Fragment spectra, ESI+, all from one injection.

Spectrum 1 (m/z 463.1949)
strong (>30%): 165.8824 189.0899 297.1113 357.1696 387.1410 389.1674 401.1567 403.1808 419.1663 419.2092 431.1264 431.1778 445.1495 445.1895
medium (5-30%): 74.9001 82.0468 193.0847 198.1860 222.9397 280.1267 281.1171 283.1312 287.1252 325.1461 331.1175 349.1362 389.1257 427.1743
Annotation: Composition C24H31O9+; not identified further. A better scan would help confirm this. Retention 352 s.

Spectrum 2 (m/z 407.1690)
strong (>30%): 407.1700 [C21H27O8+ (precursor)]
medium (5-30%): 217.0857 [C13H13O3+] 241.1217 [C16H17O2+] 245.1161 [C15H17O3+] 255.1372 [C17H19O2+] 259.0955 [C15H15O4+] 259.1316 [C16H19O3+] 269.1164 [C17H17O3+] 273.1110 [C16H17O4+] 283.1317 [C18H19O3+] 287.1256 [C17H19O4+] 297.1112 [C18H17O4+] 301.1072 301.1425 [C18H21O4+] 311.1270 [C19H19O4+] 315.1227 [C18H19O5+] 315.1588 [C19H23O4+] 329.1379 [C19H21O5+] 333.1344 343.1539 [C20H23O5+] 347.1123 [C18H19O7+] 347.1502 357.1331 [C20H21O6+] 361.1649 375.1049 375.1460 389.1554
weak (<5%): 371.1461 [C21H23O6+]
Annotation: Likely formula C21H26O8 ([M+H]+, ion C21H27O8+). Retention 354 s.

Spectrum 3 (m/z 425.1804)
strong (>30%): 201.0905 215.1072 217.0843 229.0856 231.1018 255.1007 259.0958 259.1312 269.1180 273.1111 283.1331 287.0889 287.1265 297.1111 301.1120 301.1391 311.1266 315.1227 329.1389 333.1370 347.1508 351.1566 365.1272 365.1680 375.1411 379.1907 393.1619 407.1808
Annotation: Ion formula probably C21H29O9+. Retention 358 s.

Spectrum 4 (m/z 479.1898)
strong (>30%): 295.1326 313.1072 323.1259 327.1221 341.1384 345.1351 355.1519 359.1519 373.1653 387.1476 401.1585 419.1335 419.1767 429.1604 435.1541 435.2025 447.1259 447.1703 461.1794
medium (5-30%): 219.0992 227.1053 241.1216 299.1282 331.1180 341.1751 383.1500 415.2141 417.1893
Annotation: Ion formula probably C24H31O10+. Retention 362 s.

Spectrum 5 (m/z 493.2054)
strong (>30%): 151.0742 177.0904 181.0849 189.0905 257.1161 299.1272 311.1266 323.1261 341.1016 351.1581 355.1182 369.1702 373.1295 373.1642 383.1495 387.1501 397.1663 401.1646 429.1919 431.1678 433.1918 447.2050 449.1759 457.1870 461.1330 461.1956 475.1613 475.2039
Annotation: Ion formula probably C25H33O10+. A better scan would help confirm this. Retention 366 s.

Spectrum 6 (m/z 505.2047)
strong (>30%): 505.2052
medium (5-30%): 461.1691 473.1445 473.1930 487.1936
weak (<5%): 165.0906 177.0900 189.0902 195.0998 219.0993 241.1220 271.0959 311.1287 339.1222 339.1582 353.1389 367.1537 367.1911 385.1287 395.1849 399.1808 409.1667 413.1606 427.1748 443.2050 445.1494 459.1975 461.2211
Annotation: Ion formula probably C26H33O10+. A better scan would help confirm this. Retention 372 s.

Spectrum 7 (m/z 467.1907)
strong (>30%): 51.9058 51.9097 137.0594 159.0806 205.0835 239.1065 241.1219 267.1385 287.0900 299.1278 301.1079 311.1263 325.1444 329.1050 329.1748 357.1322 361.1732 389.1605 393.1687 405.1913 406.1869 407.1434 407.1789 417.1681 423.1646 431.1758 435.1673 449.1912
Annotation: Ion formula probably C23H31O10+. A better scan would help confirm this. Retention 373 s.

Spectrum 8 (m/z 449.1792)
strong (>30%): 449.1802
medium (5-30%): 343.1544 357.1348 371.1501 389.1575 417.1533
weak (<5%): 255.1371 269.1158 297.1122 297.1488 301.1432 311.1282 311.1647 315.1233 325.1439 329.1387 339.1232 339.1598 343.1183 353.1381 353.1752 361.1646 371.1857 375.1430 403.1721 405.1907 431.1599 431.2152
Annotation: Composition C23H29O9+; not identified further. A better scan would help confirm this. Retention 387 s.

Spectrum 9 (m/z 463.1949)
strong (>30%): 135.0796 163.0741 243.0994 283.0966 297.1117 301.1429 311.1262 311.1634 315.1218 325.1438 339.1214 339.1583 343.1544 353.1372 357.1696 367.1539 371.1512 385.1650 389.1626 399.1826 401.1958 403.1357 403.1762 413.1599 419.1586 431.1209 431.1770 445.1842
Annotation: Ion formula probably C24H31O9+. Retention 390 s.

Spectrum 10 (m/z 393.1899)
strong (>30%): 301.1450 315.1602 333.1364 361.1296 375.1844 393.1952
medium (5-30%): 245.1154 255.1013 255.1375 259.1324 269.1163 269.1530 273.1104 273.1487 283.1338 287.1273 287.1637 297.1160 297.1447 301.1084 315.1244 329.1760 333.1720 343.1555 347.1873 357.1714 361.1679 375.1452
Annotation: Composition C21H29O7+; not identified further. A better scan would help confirm this. Retention 390 s.

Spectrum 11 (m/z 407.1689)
strong (>30%): 407.1681 [C21H27O8+ (precursor)]
medium (5-30%): 227.1060 [C15H15O2+] 229.1211 [C15H17O2+] 241.1215 [C16H17O2+] 245.1163 [C15H17O3+] 255.1383 269.1166 [C17H17O3+] 273.1100 [C16H17O4+] 283.1326 [C18H19O3+] 287.1278 [C17H19O4+] 297.1118 [C18H17O4+] 297.1482 [C19H21O3+] 301.1431 [C18H21O4+] 311.1274 [C19H19O4+] 315.1234 315.1592 329.1385 329.1744 [C20H25O4+] 333.1335 343.1548 343.1908 347.1511 357.1333 357.1698 361.1636 [C20H25O6+] 375.1416 [C20H23O7+] 389.1548 389.2029
Annotation: Likely formula C21H26O8 ([M+H]+, ion C21H27O8+). Retention 395 s.

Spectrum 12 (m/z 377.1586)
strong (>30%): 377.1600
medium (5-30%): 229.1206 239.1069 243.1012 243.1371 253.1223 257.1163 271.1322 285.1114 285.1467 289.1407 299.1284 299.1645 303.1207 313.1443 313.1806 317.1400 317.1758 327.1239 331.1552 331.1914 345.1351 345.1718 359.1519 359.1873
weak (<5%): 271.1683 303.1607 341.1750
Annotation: Ion formula probably C20H25O7+. Another ion of the same compound would help confirm this. Retention 395 s.

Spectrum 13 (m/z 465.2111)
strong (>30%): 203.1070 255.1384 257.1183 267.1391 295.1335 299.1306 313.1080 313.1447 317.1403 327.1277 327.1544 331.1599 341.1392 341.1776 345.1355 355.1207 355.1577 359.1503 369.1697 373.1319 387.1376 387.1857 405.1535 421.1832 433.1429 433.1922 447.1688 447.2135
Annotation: Ion formula probably C24H33O9+. A better scan would help confirm this. Retention 397 s.

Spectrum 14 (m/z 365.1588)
strong (>30%): 365.1582 [C19H25O7+ (precursor)]
medium (5-30%): 199.1112 [C14H15O+] 217.0853 [C13H13O3+] 217.1215 [C14H17O2+] 227.1062 [C15H15O2+] 231.1001 [C14H15O3+] 231.1367 [C15H19O2+] 241.1215 [C16H17O2+] 245.0806 [C14H13O4+] 245.1162 [C15H17O3+] 255.1005 [C16H15O3+] 259.1317 [C16H19O3+] 269.1158 [C17H17O3+] 273.1114 [C16H17O4+] 273.1471 [C17H21O3+] 287.1269 [C17H19O4+] 287.1629 [C18H23O3+] 291.1231 301.1433 [C18H21O4+] 301.1793 305.1377 [C17H21O5+] 315.1224 [C18H19O5+] 319.1553 329.1745 333.1334 337.1437 347.1491 347.1863
Annotation: Likely formula C19H24O7 ([M+H]+, ion C19H25O7+). Retention 398 s.

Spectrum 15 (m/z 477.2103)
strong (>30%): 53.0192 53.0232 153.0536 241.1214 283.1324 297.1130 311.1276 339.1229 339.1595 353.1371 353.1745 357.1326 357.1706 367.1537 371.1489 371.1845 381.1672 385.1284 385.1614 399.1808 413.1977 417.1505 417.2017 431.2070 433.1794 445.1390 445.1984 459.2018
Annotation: Composition C25H33O9+; not identified further. A better scan would help confirm this. Retention 402 s.

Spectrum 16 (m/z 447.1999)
strong (>30%): 281.1183 285.1119 [C17H17O4+] 295.1322 [C19H19O3+] 299.1281 309.1113 309.1475 [C20H21O3+] 313.1433 [C19H21O4+] 323.1639 [C21H23O3+] 327.1281 327.1544 337.1427 [C21H21O4+] 341.1376 [C20H21O5+] 341.1742 [C21H25O4+] 351.1588 [C22H23O4+] 355.1541 359.1487 [C20H23O6+] 369.1328 [C21H21O6+] 369.1700 373.1619 [C21H25O6+] 383.1851 [C23H27O5+] 387.1383 387.1818 397.1638 [C23H25O6+] 401.1966 403.1693 415.1306 415.1830 429.1908 [C24H29O7+]
Annotation: Likely formula C24H30O8 ([M+H]+, ion C24H31O8+). A better scan would help confirm this. Retention 403 s.
Possible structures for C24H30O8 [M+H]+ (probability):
  COC(=O)C1C(O)C2=CC(=O)CCC2(C)C23OC2CC2(C)C(CCC24CC(O)C(=O)O4)C13 (31%)
  COC(=O)C1C(=O)C2CC(=O)CCC2(C)C23OC2CC2(C)C(CCC24CC(O)C(=O)O4)C13 (3%)
  something else (66%)

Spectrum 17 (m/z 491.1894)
strong (>30%): 491.1891 [C23H32NaO10+ (precursor)]
medium (5-30%): 459.1622 [C22H28NaO9+]
weak (<5%): 187.1098 227.1057 [C15H15O2+] 243.1383 295.1324 311.1270 325.1061 325.1433 [C20H21O4+] 335.1628 [C22H23O3+] 339.1229 339.1607 343.1543 353.1356 353.1729 [C22H25O4+] 371.1469 [C21H23O6+] 381.1312 [C22H21O6+] 385.1620 395.1476 [C23H23O6+] 399.1797 [C23H27O6+] 413.1590 [C23H25O7+] 413.1968 415.1738 [C23H27O7+] 431.1695 [C23H27O8+] 445.1909 447.2027 473.1836 473.2189
Annotation: Ion formula probably C23H32NaO10+. A better scan would help confirm this. Retention 404 s.

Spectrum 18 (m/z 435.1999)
strong (>30%): 435.2012 [C23H31O8+ (precursor)]
medium (5-30%): 269.1156 [C17H17O3+] 283.1325 [C18H19O3+] 287.1274 [C17H19O4+] 297.1126 297.1468 [C19H21O3+] 311.1263 311.1632 [C20H23O3+] 315.1221 [C18H19O5+] 315.1586 [C19H23O4+] 325.1060 325.1425 [C20H21O4+] 329.1382 [C19H21O5+] 329.1738 [C20H25O4+] 339.1585 [C21H23O4+] 343.1232 343.1489 357.1332 [C20H21O6+] 357.1698 371.1881 375.1408 375.1836 385.1649 389.1976 391.1729 [C21H27O7+] 403.1324 403.1801 417.1930
Annotation: Likely formula C23H30O8 ([M+H]+, ion C23H31O8+). Retention 410 s.

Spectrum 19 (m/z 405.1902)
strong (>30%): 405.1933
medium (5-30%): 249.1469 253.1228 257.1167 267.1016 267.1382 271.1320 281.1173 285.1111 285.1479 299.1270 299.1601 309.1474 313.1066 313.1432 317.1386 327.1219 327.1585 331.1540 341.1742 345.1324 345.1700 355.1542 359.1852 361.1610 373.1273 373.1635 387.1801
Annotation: Neutral losses: CH4O to 373.1635, CH2O2 + H2O to 341.1742. Retention 411 s.

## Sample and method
Source given for the study: environmental samples
Mass spectrometer: Q Exactive
Material: deep seawater dissolved organic matter
Setting: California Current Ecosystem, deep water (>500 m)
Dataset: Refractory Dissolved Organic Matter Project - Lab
